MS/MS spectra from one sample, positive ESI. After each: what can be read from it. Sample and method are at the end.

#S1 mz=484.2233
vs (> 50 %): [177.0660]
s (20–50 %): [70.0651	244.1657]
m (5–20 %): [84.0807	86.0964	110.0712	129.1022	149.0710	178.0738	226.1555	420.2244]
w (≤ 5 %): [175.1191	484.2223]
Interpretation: Small ions: 129.1022 C6H13N2O+, 110.0712 C5H8N3+, 86.0964 C5H12N+, 84.0807 C5H10N+, 70.0651 C4H8N+. Commonly read as 70.0651 (proline immonium), though other structures fit. Tentative formulas, best first: C21H34N5O6S+, score 0.10. RT = 1.8 min

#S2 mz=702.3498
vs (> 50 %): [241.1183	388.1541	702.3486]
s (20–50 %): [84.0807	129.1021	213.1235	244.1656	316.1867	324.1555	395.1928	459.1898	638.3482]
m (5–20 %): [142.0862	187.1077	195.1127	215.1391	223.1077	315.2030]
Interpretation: Small ions: 142.0862 C7H12NO2+, 84.0807 C5H10N+. Commonly read as 84.0807 (lysine or pipecolate immonium), though other structures fit. Tentative formulas, best first: C41H47F3N3O4+, score 0.84. If right, neutral C41H46F3N3O4, [M+H]+. RT = 1.8 min

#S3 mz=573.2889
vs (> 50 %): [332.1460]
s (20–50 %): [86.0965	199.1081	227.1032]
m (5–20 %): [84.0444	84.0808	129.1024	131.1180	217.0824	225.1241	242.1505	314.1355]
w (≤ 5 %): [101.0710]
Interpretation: Best ion formula, uncertain: C24H41N6O10+. Confidence 0.57. RT = 1.8 min

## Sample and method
Organism or sample type: Escherichia coli
MS platform: Orbitrap ID-X
Sample: medium: LB; method: Orbitrap ID-X LC-MS/MS; extract: XAD resin
Study: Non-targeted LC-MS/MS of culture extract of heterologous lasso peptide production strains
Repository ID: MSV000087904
